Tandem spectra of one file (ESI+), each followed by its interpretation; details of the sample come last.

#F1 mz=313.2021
strong (>30%): 81.0705 [C6H9+] 83.0861 [C6H11+] 95.0860 [C7H11+] 97.1016 [C7H13+] 107.0858 [C8H11+] 111.0808 [C7H11O+] 125.0962 [C8H13O+] 149.0596 [C9H9O2+] 175.0965 [C8H15O4+] 189.1120 [C9H17O4+]
medium (5-30%): 79.0548 [C6H7+] 93.0704 [C7H9+] 109.1015 [C8H13+] 121.1014 [C9H13+] 135.1169 [C10H15+] 139.0754 [C8H11O2+] 139.1118 [C9H15O+] 153.0910 [C9H13O2+] 157.0881 171.1039 277.2207 279.2001
Tentative composition C17H29O5+. Observed at 4.5 min.

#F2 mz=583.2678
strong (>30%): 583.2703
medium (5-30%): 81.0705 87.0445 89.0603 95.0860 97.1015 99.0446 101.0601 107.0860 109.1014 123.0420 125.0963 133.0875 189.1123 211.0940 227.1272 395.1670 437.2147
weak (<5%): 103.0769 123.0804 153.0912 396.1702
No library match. No formula scored well. By mass alone: 125.0963 C8H13O+, 123.0804 C8H11O+, 109.1014 C8H13+, 107.0860 C8H11+, 101.0601 C5H9O2+, 99.0446 C5H7O2+, 97.1015 C7H13+, 95.0860 C7H11+, 89.0603 C4H9O2+, 87.0445 C4H7O2+, 81.0705 C6H9+. Observed at 4.5 min.

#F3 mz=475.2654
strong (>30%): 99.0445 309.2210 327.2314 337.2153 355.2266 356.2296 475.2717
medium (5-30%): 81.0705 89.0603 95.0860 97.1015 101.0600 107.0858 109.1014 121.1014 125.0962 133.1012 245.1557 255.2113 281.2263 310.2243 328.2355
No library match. No formula scored well. By mass alone: 133.1012 C10H13+, 125.0962 C8H13O+, 121.1014 C9H13+, 109.1014 C8H13+, 107.0858 C8H11+, 101.0600 C5H9O2+, 99.0445 C5H7O2+, 97.1015 C7H13+, 95.0860 C7H11+, 89.0603 C4H9O2+, 81.0705 C6H9+. Observed at 4.5 min.

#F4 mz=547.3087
strong (>30%): 83.0861 [C6H11+] 97.1016 [C7H13+] 125.0962 [C8H13O+] 143.0702 [C7H11O3+] 175.0965 [C8H15O4+] 189.1120 [C9H17O4+] 213.1119 [C11H17O4+] 227.1276 [C12H19O4+] 245.1380 [C12H21O5+]
medium (5-30%): 89.0602 [C4H9O2+] 107.0858 [C8H11+] 111.0807 [C7H11O+] 157.0860 [C8H13O3+] 199.0993 341.1957 [C18H29O6+] 355.2115 [C19H31O6+] 359.2060 369.2279 [C20H33O6+] 373.2216 [C19H33O7+] 387.2445 511.2907 [C27H43O9+ (2 H2O lost)] 529.3011 [C27H45O10+ (H2O lost)]
Tentative composition C27H47O11+. Observed at 4.5 min.

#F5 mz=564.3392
strong (>30%): 83.0861 [C6H11+] 89.0602 [C4H9O2+] 97.1016 [C7H13+] 125.0962 [C8H13O+] 143.0703 [C7H11O3+] 189.1121 [C9H17O4+] 227.1275 [C12H19O4+] 245.1379 [C12H21O5+] 511.2899 [C27H43O9+ (2 H2O + NH3 lost)] 529.3008 [C27H45O10+ (H2O + NH3 lost)]
medium (5-30%): 107.0858 [C8H11+] 111.0807 [C7H11O+] 133.0861 [C6H13O3+] 175.0966 [C8H15O4+] 199.0993 [C13H13NO+•] 201.1118 [C10H17O4+] 213.1120 [C11H17O4+] 341.1956 [C18H29O6+] 359.2067 [C18H31O7+] 369.2284 [C20H33O6+] 387.2054 387.2447
Tentative composition C27H50NO11+. Observed at 4.5 min.

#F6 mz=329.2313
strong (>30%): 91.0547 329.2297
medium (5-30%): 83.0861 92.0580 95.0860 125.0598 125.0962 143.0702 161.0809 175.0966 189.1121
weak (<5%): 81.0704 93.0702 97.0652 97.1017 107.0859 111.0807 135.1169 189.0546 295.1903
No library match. Formula candidates: C18H33O5+, score 0.42. By mass alone: 143.0702 C7H11O3+, 125.0962 C8H13O+, 125.0598 C7H9O2+, 95.0860 C7H11+, 91.0547 C7H7+, 83.0861 C6H11+. Observed at 4.5 min.

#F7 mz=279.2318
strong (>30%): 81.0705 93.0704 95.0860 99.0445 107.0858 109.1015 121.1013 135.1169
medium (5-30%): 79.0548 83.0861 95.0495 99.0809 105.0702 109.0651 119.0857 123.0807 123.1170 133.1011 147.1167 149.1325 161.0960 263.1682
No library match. No formula scored well. By mass alone: 149.1325 C11H17+, 147.1167 C11H15+, 135.1169 C10H15+, 133.1011 C10H13+, 123.1170 C9H15+, 123.0807 C8H11O+, 121.1013 C9H13+, 119.0857 C9H11+, 109.1015 C8H13+, 109.0651 C7H9O+, 107.0858 C8H11+, 105.0702 C8H9+, 99.0809 C6H11O+, 99.0445 C5H7O2+, 95.0860 C7H11+, 95.0495 C6H7O+, 93.0704 C7H9+, 83.0861 C6H11+, 81.0705 C6H9+, 79.0548 C6H7+. Observed at 4.5 min.

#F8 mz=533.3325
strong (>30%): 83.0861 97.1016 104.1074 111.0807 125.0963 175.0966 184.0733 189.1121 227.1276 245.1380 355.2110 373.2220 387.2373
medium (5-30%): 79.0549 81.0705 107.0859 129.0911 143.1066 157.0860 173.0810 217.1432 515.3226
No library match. Formula candidates: C28H45N4O6+, score 0.27. Precursor loses H2O to 515.3226. By mass alone: 173.0810 C8H13O4+, 157.0860 C8H13O3+, 143.1066 C8H15O2+, 129.0911 C7H13O2+, 125.0963 C8H13O+, 111.0807 C7H11O+, 107.0859 C8H11+, 104.1074 C5H14NO+, 97.1016 C7H13+, 83.0861 C6H11+, 81.0705 C6H9+, 79.0549 C6H7+. Observed at 4.5 min.

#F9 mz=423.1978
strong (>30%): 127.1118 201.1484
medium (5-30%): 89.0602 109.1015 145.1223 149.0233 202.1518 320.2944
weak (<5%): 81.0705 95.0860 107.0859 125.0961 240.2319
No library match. Formula candidates: C17H31N2O10+, score 0.14. By mass alone: 149.0233 C8H5O3+, 145.1223 C8H17O2+, 127.1118 C8H15O+, 109.1015 C8H13+, 89.0602 C4H9O2+. Observed at 4.5 min.

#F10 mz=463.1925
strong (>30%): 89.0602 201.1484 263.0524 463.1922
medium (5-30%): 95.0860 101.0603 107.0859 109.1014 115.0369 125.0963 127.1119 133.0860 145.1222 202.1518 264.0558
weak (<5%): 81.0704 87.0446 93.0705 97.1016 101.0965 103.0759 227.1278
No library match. Formula candidates: C22H32NaO9+, score 0.12. By mass alone: 145.1222 C8H17O2+, 133.0860 C6H13O3+, 127.1119 C8H15O+, 125.0963 C8H13O+, 109.1014 C8H13+, 107.0859 C8H11+, 101.0603 C5H9O2+, 95.0860 C7H11+, 89.0602 C4H9O2+. Observed at 4.5 min.

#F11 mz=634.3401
strong (>30%): 125.0963 [C8H13O+] 139.0754 [C8H11O2+] 189.1121 [C9H17O4+] 227.1276 [C12H19O4+]
medium (5-30%): 83.0861 [C6H11+] 89.0602 [C4H9O2+] 95.0860 [C7H11+] 97.1016 [C7H13+] 111.0807 [C7H11O+] 167.0703 [C9H11O3+] 175.0967 [C8H15O4+] 213.1120 [C11H17O4+] 245.1376 385.2224 [C20H33O7+] 397.2220 [C21H33O7+] 411.2006 413.2155 415.2327 [C21H35O8+] 431.2274 [C21H35O9+] 555.3162 [C29H47O10+ (CH5NO3 lost)] 563.3760 581.2917
Tentative composition C30H52NO13+. Observed at 4.5 min.

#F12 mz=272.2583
strong (>30%): 272.2581 [C16H34NO2+ precursor]
medium (5-30%): 104.0709 [C4H10NO2+]
weak (<5%): 85.1017 [C6H13+] 105.0745 117.0549
[M+H]+ of C16H33NO2; probably 2-(Dodecyldimethylammonio)acetate, CCCCCCCCCCCC[N+](C)(C)CC(=O)[O-] or a near isomer. Observed at 4.5 min.
Candidates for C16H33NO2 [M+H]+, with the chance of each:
0.79 2-(Dodecyldimethylammonio)acetate, CCCCCCCCCCCC[N+](C)(C)CC(=O)[O-]
0.21 not listed

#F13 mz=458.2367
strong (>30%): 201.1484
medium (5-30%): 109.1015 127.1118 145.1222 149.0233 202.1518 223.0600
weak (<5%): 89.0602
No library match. No formula scored well. By mass alone: 149.0233 C8H5O3+, 145.1222 C8H17O2+, 127.1118 C8H15O+, 109.1015 C8H13+. Observed at 4.5 min.

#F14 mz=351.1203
strong (>30%): 351.1201
medium (5-30%): 81.0705 93.0704 95.0860 99.0808 107.0858 109.0653 109.1015 119.0857 121.1012 125.0963 127.0755 133.1013 145.1013 147.1168 149.0965 159.1169 167.1065 199.1118 245.1899 287.2004 333.2076
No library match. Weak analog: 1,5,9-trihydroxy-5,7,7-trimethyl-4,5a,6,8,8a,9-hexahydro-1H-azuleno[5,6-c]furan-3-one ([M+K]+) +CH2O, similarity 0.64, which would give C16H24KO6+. Formula candidates: C14H24O8P+, score 0.52; C19H20NaO5+, score 0.10. The first would be C14H23O8P as [M+H]+. If C14H24O8P+: assigned ions: 167.1065 C10H15O2+, 159.1169 C12H15+, 149.0965 C10H13O+, 147.1168 C11H15+, 145.1013 C11H13+, 133.1013 C10H13+, 127.0755 C7H11O2+, 125.0963 C8H13O+, 121.1012 C9H13+, 119.0857 C9H11+, 109.1015 C8H13+, 109.0653 C7H9O+, 107.0858 C8H11+, 99.0808 C6H11O+, 95.0860 C7H11+, 93.0704 C7H9+, 81.0705 C6H9+. Observed at 4.5 min.

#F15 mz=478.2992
strong (>30%): 89.0603 [C4H9O2+] 107.0858 [C8H11+] 125.0963 [C8H13O+] 135.1169 [C10H15+] 189.1121 [C9H17O4+] 217.1432 [C11H21O4+] 227.1275 [C12H19O4+] 245.1380 [C12H21O5+] 255.1589 [C14H23O4+] 273.1740 425.2532 [C23H37O7+ (2 H2O + NH3 lost)] 443.2645 [C23H39O8+ (H2O + NH3 lost)] 444.2677
medium (5-30%): 81.0705 [C6H9+] 93.0703 [C7H9+] 95.0859 [C7H11+] 97.0652 [C6H9O+] 97.1016 [C7H13+] 101.0602 [C5H9O2+] 153.0910 [C9H13O2+] 153.1273 [C10H17O+] 211.1321
Tentative composition C23H44NO9+. Observed at 4.5 min.

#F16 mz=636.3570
strong (>30%): 97.1016 [C7H13+] 125.0962 [C8H13O+] 189.1121 [C9H17O4+] 227.1277 [C12H19O4+] 431.2277 [C21H35O9+]
medium (5-30%): 83.0861 [C6H11+] 89.0602 [C4H9O2+] 95.0860 [C7H11+] 107.0859 [C8H11+] 133.0859 [C6H13O3+] 171.1017 [C9H15O3+] 175.0965 [C8H15O4+] 213.1120 [C11H17O4+] 228.1313 245.1378 385.2217 [C20H33O7+] 397.2220 [C21H33O7+] 413.2160 415.2323 [C21H35O8+] 555.3165 [C29H47O10+ (CH7NO3 lost)] 563.3754 564.3817
Tentative composition C30H54NO13+. Observed at 4.6 min.

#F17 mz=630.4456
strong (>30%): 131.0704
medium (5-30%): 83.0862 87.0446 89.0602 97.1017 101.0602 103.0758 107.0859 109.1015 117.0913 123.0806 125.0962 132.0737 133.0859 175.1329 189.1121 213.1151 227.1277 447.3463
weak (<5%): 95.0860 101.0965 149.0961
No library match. No formula scored well. By mass alone: 133.0859 C6H13O3+, 131.0704 C6H11O3+, 125.0962 C8H13O+, 123.0806 C8H11O+, 117.0913 C6H13O2+, 109.1015 C8H13+, 107.0859 C8H11+, 103.0758 C5H11O2+, 101.0602 C5H9O2+, 97.1017 C7H13+, 89.0602 C4H9O2+, 87.0446 C4H7O2+, 83.0862 C6H11+. Observed at 4.6 min.

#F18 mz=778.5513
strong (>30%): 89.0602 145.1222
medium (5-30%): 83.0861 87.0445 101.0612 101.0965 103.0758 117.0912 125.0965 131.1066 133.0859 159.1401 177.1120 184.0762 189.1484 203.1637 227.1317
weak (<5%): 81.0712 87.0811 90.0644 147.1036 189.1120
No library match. No formula scored well. By mass alone: 145.1222 C8H17O2+, 133.0859 C6H13O3+, 131.1066 C7H15O2+, 125.0965 C8H13O+, 117.0912 C6H13O2+, 103.0758 C5H11O2+, 101.0965 C6H13O+, 89.0602 C4H9O2+, 87.0445 C4H7O2+, 83.0861 C6H11+. Observed at 4.6 min.

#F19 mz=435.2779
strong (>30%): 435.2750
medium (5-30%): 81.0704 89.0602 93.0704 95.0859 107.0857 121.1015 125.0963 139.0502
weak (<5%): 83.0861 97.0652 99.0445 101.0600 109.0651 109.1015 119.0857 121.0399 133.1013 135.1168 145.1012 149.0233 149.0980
Tentative composition C21H40NO8+. The selected precursor is its M+1 isotope peak. Observed at 4.6 min.

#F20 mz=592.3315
strong (>30%): 125.0962 [C8H13O+] 189.1120 [C9H17O4+] 213.1120 [C11H17O4+] 227.1276 [C12H19O4+] 387.2007
medium (5-30%): 83.0861 [C6H11+] 97.1016 [C7H13+] 111.0807 [C7H11O+] 143.0703 [C7H11O3+] 153.0909 [C9H13O2+] 157.0859 [C8H13O3+] 175.0964 [C8H15O4+] 199.0963 [C10H15O4+] 228.1309 245.1381 [C12H21O5+] 369.1903 383.2061 [C20H31O7+] 397.2223 [C21H33O7+] 401.2166 [C20H33O8+] 415.2322 [C21H35O8+] 539.2841 557.2947
Tentative composition C28H50NO12+. Observed at 4.6 min.

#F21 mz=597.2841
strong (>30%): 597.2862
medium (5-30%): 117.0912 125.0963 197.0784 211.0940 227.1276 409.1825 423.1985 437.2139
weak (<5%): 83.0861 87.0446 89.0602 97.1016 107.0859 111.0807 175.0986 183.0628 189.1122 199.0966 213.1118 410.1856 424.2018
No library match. No formula scored well. By mass alone: 125.0963 C8H13O+, 117.0912 C6H13O2+, 111.0807 C7H11O+, 107.0859 C8H11+, 97.1016 C7H13+, 89.0602 C4H9O2+, 87.0446 C4H7O2+, 83.0861 C6H11+. Observed at 4.6 min.

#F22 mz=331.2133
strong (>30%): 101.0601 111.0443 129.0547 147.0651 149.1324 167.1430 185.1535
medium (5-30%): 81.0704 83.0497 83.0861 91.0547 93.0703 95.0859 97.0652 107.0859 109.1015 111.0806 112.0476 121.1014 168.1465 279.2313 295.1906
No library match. No formula scored well. By mass alone: 167.1430 C11H19O+, 149.1324 C11H17+, 129.0547 C6H9O3+, 121.1014 C9H13+, 111.0806 C7H11O+, 111.0443 C6H7O2+, 109.1015 C8H13+, 107.0859 C8H11+, 101.0601 C5H9O2+, 97.0652 C6H9O+, 95.0859 C7H11+, 93.0703 C7H9+, 91.0547 C7H7+, 83.0861 C6H11+, 83.0497 C5H7O+, 81.0704 C6H9+. Observed at 4.6 min.

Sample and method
Source given for the study: environmental samples
Mass spectrometer: Q-Exactive
Preparation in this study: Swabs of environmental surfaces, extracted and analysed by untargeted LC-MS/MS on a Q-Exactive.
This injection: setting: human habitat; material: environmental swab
Study: MS Human Habitat Group 2
